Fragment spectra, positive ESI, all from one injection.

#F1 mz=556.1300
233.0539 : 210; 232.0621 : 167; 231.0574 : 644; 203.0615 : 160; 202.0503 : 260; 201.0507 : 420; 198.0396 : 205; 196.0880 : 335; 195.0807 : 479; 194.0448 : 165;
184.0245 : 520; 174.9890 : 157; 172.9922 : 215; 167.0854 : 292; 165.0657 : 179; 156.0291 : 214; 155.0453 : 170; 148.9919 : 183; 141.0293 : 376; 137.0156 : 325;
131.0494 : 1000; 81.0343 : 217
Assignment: Low-mass fragments fit 155.0453 C6H7N2O3+, 141.0293 C5H5N2O3+, 81.0343 C5H5O+. RT 805 s.

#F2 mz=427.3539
311.2596 : 20; 158.0815 : 24; 155.0105 : 78; 123.1172 : 23; 121.1011 : 20; 116.0902 : 32; 116.0710 : 142 <C5H10NO2+>; 115.0870 : 1000 <C5H11N2O+>; 109.1018 : 65 <C8H13+>; 98.9847 : 38;
95.0861 : 76 <C7H11+>; 83.0860 : 29; 81.0705 : 25; 74.0971 : 95 <C4H12N+>; 71.0864 : 28; 70.0660 : 361 <C4H8N+>; 69.0707 : 70 <C5H9+>; 57.0708 : 22
Assignment: Ion C24H47N2O4+, likely [M+H]+ of C24H46N2O4; structure open. Likely class: Carboxylic acids and derivatives. RT 808 s.

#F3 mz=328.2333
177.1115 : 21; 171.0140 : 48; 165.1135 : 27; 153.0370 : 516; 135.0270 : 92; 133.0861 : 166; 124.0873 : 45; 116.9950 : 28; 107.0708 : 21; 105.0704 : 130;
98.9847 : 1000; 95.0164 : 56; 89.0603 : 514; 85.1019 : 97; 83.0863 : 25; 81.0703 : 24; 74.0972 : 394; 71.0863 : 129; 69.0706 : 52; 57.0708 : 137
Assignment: Tentative composition C14H34NO7+. Much of the strong signal is not assigned to this ion. RT 812 s.

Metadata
Source: Theonella swinhoei
Instrument: Q Exactive
Material: whole sponge
Strain: yellow chemotype
Dataset: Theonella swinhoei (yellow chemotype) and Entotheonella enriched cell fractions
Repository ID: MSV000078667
